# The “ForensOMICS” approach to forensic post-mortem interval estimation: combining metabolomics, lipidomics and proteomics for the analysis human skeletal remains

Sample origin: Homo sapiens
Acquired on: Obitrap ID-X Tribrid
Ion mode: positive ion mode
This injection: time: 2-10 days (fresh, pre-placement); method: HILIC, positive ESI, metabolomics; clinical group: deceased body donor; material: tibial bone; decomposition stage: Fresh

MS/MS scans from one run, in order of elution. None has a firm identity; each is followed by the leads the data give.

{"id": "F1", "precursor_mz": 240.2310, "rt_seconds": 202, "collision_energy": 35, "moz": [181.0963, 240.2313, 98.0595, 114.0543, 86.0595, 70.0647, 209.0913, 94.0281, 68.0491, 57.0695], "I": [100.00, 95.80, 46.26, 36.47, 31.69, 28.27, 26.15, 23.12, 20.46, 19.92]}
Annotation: Ion formula probably C15H30NO+. A better scan would help confirm this. The spectrum may be mixed.

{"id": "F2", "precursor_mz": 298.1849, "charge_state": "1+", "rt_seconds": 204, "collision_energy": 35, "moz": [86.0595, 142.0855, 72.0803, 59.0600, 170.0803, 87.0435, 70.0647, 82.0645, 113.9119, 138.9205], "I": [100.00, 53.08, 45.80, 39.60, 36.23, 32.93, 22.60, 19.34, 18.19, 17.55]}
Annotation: Composition C12H28NO7+; not identified further. A better scan would help confirm this. Estimated probability 0.94.
Peak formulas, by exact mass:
  87.0435: C4H7O2+

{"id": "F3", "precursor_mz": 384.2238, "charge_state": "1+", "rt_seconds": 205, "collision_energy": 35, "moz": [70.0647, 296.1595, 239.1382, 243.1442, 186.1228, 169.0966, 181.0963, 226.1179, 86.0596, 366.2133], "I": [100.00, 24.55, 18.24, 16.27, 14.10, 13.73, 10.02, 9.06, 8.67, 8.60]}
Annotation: Ion formula probably C17H30N5O5+. Estimated probability 0.69.
Peak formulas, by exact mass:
  296.1595: C14H22N3O4+ (C3H8N2O lost)
  243.1442: C10H19N4O3+
  239.1382: C12H19N2O3+
  226.1179: C10H16N3O3+
  186.1228: C8H16N3O2+
  181.0963: C9H13N2O2+
  169.0966: C8H13N2O2+
  86.0596: C4H8NO+
  70.0647: C4H8N+

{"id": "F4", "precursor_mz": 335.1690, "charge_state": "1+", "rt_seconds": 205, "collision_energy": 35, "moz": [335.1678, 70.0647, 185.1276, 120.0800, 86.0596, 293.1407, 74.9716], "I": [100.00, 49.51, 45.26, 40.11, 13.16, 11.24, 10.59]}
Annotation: Formula: undetermined. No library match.

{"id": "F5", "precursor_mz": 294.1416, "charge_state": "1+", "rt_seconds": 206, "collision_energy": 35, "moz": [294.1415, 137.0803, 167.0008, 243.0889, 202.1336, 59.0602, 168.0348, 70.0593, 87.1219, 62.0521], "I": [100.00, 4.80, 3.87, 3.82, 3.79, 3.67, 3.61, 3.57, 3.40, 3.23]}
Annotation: Composition C12H21N3NaO4+; not identified further. Another ion of the same compound would help confirm this.

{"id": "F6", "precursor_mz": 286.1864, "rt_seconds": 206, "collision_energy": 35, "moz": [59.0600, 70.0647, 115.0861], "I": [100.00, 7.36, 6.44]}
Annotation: Ion formula probably C12H24N5O3+. Estimated probability 0.76.
Peak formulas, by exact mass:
  115.0861: C5H11N2O+
  70.0647: C4H8N+
  59.0600: C2H7N2+

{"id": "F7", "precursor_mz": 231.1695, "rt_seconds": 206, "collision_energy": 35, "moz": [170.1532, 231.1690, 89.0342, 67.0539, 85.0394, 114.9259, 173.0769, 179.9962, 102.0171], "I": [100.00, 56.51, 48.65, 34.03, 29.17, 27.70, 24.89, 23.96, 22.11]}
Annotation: Ion formula probably C11H23N2O3+. Estimated probability 0.59. The spectrum may be mixed.
Candidates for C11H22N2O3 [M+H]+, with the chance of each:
  NC(=O)NCCCCCCCCCC(=O)O (in silico) (14%)
  none of these (86%)
Peak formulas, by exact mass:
  231.1690: C11H23N2O3+ precursor
  170.1532: C10H20NO+ (CH3NO2 lost)
  102.0171: C3H4NO3+
  89.0342: C2H5N2O2+
  85.0394: C3H5N2O+
  67.0539: C5H7+

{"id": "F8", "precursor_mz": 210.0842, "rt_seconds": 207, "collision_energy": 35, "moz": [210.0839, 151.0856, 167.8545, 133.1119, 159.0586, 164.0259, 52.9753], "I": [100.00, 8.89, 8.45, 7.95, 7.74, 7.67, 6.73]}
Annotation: Ion formula probably C7H13N3NaO3+. Another ion of the same compound would help confirm this.

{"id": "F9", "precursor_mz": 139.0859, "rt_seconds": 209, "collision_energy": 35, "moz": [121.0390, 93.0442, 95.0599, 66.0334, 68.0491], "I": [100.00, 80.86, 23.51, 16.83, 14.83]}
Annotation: Ion C7H11N2O+, likely [M+H]+ of C7H10N2O; structure open. Estimated probability 0.78. The spectrum may be mixed.
Peak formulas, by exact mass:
  95.0599: C5H7N2+ (C2H4O lost)
  93.0442: C5H5N2+ (C2H6O lost)
  68.0491: C4H6N+ (C3H5NO lost)
  66.0334: C4H4N+ (C3H7NO lost)

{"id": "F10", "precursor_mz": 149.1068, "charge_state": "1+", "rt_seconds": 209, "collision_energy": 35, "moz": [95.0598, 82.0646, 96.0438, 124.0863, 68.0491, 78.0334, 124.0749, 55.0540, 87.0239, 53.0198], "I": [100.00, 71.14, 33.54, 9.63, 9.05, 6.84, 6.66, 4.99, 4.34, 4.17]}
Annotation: Ion C9H13N2+, likely [M+H]+ of C9H12N2; structure open. Estimated probability 0.90.
Candidates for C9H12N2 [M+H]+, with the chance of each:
  N-but-1-en-2-ylpyridin-3-amine, C=C(CC)Nc1cccnc1 (8%)
  8-methyl-8-azabicyclo[3.2.1]oct-2-ene-2-carbonitrile, CN1C2CC=C(C#N)C1CC2 (4%)
  none of these (88%)
Peak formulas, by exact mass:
  95.0598: C5H7N2+ (C4H6 lost)
  82.0646: C5H8N+ (C4H5N lost)
  78.0334: C5H4N+ (C4H9N lost)
  68.0491: C4H6N+ (C5H7N lost)
  55.0540: C4H7+ (C5H6N2 lost)

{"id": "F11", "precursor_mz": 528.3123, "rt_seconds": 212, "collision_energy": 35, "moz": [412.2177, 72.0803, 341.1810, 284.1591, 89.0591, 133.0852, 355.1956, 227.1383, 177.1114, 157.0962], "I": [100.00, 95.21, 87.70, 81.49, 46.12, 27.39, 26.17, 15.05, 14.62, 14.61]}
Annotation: Formula: undetermined. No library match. The spectrum may be mixed.

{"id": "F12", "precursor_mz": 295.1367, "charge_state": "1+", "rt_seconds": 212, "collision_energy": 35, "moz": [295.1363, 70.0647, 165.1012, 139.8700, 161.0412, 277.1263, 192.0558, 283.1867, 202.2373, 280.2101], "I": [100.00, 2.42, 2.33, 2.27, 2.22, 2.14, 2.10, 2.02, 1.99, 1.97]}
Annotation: Composition C11H20N4NaO4+; not identified further. Another ion of the same compound would help confirm this.

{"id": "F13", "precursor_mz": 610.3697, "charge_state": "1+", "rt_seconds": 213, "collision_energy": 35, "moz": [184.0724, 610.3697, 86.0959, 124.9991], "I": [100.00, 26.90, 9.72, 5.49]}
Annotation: Tentatively the lipid PC 21:1;O2 (C29H56NO10P, [M+H]+). Estimated probability 0.95.
Peak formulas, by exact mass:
  610.3697: C29H57NO10P+ precursor
  184.0724: C5H15NO4P+
  124.9991: C2H6O4P+
  86.0959: C5H12N+

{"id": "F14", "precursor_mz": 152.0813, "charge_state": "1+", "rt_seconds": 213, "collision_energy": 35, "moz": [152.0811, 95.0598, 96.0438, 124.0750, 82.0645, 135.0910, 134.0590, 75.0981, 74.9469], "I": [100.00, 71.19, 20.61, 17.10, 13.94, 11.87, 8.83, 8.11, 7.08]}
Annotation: Ion C7H10N3O+, likely [M+H]+ of C7H9N3O; structure open. Estimated probability 0.74.
Peak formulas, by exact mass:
  152.0811: C7H10N3O+ precursor
  96.0438: C5H6NO+ (C2H4N2 lost)
  95.0598: C5H7N2+ (C2H3NO lost)
  82.0645: C5H8N+ (C2H2N2O lost)

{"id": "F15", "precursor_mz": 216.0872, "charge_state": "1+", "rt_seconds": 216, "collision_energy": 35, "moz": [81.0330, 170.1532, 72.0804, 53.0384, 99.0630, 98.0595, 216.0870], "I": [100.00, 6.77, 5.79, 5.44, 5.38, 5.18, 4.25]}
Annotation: [M+H]+ of C10H9N5O; a weak lead is kinetin, c1coc(CNc2[nH]cnc3ncnc2-3)c1 or something close to it. Class: Imidazopyrimidines. Estimated probability 0.65.
Candidates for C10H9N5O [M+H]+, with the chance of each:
  kinetin, c1coc(CNc2[nH]cnc3ncnc2-3)c1 (43%)
  3-(furan-2-ylmethyl)-7H-purin-6-imine, N=c1ncn(Cc2ccco2)c2nc[nH]c12 (6%)
  N-(furan-2-ylmethyl)-1H-pyrazolo[5,4-d]pyrimidin-4-amine, c1coc(CN=c2ncnc3[nH][nH]cc2-3)c1 (6%)
  9-(furan-2-ylmethyl)purin-6-amine, Nc1ncnc2c1ncn2Cc1ccco1 (3%)
  none of these (42%)
Peak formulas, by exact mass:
  216.0870: C10H10N5O+ precursor
  81.0330: C5H5O+
  53.0384: C4H5+

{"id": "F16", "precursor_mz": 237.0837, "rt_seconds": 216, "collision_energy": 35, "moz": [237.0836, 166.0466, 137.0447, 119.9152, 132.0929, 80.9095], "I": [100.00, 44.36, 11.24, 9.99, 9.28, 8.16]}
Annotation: Ion formula probably C9H14N2NaO4+. A better scan would help confirm this. Estimated probability 0.82.
Peak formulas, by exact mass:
  237.0836: C9H14N2NaO4+ precursor
  166.0466: C6H9NNaO3+ (C3H5NO lost)

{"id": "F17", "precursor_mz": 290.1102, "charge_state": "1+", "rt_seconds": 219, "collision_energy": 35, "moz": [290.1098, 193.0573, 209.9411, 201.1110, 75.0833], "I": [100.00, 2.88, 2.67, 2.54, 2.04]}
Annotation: Ion formula probably C12H17N3NaO4+. Estimated probability 0.62.
Peak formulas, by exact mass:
  290.1098: C12H17N3NaO4+ precursor
  201.1110: C10H17O4+ (C2N3Na lost)
  193.0573: C7H10N2NaO3+ (C5H7NO lost)

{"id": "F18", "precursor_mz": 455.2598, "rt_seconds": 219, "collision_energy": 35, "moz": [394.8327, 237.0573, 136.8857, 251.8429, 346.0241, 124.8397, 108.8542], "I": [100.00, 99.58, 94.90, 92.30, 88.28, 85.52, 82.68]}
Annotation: Ion formula probably C20H35N6O6+. Another ion of the same compound would help confirm this. Some main peaks are unassigned, so the spectrum may be mixed.

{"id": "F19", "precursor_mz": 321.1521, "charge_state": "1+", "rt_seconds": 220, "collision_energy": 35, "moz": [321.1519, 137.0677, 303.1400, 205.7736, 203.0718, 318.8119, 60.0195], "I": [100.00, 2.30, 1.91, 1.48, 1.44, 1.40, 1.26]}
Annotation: Composition C13H22N4NaO4+; not identified further. Another ion of the same compound would help confirm this.

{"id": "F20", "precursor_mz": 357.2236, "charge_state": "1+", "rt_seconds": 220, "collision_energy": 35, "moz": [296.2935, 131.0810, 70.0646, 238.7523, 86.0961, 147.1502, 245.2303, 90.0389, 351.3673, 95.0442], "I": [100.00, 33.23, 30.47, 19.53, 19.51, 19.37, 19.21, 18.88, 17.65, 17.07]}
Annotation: Formula: undetermined. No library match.

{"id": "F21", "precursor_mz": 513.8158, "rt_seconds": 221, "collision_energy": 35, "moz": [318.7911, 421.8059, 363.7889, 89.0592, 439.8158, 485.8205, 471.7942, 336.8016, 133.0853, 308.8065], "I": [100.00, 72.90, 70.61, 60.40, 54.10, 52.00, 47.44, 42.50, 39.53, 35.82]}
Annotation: Reads as inorganic or metal-containing ion. Estimated probability 0.80. The spectrum may be mixed.

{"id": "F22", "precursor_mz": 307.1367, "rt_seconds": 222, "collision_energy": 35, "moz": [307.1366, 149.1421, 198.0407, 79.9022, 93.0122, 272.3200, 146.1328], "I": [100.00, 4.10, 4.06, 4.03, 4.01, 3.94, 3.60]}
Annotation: Composition C12H20N4NaO4+; not identified further. Another ion of the same compound would help confirm this.

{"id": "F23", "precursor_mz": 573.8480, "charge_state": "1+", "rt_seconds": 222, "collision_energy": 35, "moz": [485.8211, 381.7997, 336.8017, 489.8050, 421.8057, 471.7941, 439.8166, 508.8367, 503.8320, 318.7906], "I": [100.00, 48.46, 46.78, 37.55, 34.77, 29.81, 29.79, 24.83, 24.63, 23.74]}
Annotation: Reads as inorganic or metal-containing ion. Estimated probability 0.80.

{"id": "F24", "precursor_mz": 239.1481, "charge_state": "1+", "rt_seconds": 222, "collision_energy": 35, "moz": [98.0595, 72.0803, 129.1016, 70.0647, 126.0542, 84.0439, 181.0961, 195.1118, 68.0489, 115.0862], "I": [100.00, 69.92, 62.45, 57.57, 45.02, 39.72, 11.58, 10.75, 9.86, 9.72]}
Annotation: Formula: undetermined. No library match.

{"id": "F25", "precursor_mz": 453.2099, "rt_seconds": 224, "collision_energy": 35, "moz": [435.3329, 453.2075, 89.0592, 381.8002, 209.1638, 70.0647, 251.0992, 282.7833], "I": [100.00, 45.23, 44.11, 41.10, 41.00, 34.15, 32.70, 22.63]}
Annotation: Formula: undetermined. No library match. The spectrum may be mixed.

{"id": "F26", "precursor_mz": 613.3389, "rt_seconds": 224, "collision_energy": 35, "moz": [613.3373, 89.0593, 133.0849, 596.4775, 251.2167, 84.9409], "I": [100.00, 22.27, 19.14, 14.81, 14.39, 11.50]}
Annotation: Likely HO-PEG13-OH, OCCOCCOCCOCCOCCOCCOCCOCCOCCOCCOCCOCCOCCO (C26H54O14, [M+Na]+). Estimated probability 0.81.
Candidates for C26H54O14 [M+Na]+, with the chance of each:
  HO-PEG13-OH, OCCOCCOCCOCCOCCOCCOCCOCCOCCOCCOCCOCCOCCO (81%)
  none of these (19%)
Peak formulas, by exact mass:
  613.3373: C26H54NaO14+ precursor
  133.0849: C6H13O3+
  89.0593: C4H9O2+

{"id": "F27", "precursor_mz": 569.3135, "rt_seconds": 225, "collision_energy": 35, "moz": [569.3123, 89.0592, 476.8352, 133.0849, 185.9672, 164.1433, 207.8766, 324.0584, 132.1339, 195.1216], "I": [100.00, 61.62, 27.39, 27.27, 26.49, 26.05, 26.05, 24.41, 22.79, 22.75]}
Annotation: Ion formula probably C24H50NaO13+. A better scan would help confirm this.

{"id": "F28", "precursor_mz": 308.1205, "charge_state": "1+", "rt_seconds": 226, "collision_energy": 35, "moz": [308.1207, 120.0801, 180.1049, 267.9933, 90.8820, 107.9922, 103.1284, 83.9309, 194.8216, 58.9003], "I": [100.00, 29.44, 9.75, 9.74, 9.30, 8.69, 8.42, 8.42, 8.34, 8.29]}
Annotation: Composition C12H19N3NaO5+; not identified further. Another ion of the same compound would help confirm this.

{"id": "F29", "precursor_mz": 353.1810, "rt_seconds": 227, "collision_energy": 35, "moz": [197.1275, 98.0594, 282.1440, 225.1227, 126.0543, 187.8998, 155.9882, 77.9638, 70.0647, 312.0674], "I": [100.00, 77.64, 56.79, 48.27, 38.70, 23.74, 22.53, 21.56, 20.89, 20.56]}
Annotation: Tentative formulas, best first: C16H25N4O5+, score 0.35. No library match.

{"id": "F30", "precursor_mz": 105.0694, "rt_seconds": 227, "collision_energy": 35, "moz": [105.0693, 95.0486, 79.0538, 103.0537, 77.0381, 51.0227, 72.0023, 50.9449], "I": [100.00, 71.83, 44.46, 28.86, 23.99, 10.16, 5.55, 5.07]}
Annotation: Composition C8H9+; not identified further.

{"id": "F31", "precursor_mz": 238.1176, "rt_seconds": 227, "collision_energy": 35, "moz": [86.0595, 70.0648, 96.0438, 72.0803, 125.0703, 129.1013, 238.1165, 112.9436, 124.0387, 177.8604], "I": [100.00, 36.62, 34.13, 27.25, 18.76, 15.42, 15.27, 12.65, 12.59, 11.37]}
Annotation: Ion formula probably C11H16N3O3+. Estimated probability 0.61.
Candidates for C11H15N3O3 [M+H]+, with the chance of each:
  NC1COC(CNC(=O)c2ccncc2)C1O (11%)
  Cc1cn(C2CC3CCCN3O2)c(=O)[nH]c1=O (3%)
  none of these (86%)
Peak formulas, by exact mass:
  238.1165: C11H16N3O3+ precursor
  129.1013: C6H13N2O+
  125.0703: C6H9N2O+
  124.0387: C6H6NO2+
  96.0438: C5H6NO+
  86.0595: C4H8NO+
  72.0803: C4H10N+
  70.0648: C4H8N+

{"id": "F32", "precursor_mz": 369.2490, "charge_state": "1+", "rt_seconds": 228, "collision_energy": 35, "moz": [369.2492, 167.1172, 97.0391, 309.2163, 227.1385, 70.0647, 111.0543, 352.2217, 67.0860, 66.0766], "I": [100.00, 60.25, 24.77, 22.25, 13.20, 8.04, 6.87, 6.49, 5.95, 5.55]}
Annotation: Losses from the precursor: NH3 to 352.2217. Tentative formulas, best first: C18H33N4O4+, score 0.71. The first would be C18H32N4O4 as [M+H]+. If C18H33N4O4+: main product ions: 352.2217 C18H30N3O4+, 309.2163 C17H29N2O3+, 227.1385 C11H19N2O3+, 167.1172 C9H15N2O+, 111.0543 C5H7N2O+, 97.0391 C4H5N2O+, 70.0647 C4H8N+. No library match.

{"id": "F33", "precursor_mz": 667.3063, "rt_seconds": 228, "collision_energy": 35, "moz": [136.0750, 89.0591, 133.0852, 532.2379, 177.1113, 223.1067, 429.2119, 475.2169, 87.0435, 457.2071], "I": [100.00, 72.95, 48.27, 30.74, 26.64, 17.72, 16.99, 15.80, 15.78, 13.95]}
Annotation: Ion formula probably C28H48N6NaO9S+. The call may need more than this one scan. Estimated probability 0.79. The spectrum may be mixed.
Peak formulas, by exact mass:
  532.2379: C20H39N5NaO8S+
  223.1067: C11H15N2O3+
  177.1113: C8H17O4+
  136.0750: C8H10NO+
  133.0852: C6H13O3+
  89.0591: C4H9O2+
  87.0435: C4H7O2+

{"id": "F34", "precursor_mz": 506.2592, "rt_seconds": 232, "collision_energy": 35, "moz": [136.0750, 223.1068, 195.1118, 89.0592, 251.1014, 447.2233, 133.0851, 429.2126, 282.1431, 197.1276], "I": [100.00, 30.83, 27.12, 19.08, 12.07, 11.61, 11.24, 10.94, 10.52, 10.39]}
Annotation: Ion formula probably C24H36N5O7+. Estimated probability 0.54.
Peak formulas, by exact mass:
  282.1431: C13H20N3O4+
  251.1014: C12H15N2O4+
  223.1068: C11H15N2O3+
  197.1276: C10H17N2O2+
  195.1118: C10H15N2O2+
  136.0750: C8H10NO+
